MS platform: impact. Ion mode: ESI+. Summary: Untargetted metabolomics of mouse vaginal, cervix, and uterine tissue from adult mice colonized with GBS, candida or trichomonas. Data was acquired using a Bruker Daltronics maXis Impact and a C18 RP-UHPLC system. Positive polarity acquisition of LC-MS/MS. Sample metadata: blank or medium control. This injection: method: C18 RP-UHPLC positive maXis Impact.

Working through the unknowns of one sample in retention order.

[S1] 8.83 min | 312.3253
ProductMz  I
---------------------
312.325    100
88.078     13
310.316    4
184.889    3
Ion formula C20H42NO+; adduct and structure open. This scan alone may not settle the call.

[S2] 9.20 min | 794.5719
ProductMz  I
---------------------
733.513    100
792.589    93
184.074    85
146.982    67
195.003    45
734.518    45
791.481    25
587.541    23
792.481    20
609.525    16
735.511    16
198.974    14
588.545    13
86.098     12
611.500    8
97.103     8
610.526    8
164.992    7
Tentative composition C45H81NO8P+. This scan alone may not settle the call.

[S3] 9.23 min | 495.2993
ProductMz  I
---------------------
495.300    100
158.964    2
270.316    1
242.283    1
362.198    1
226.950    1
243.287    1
Ion formula C29H45NaO3P+; adduct and structure open. Another ion of the same compound would help confirm this.
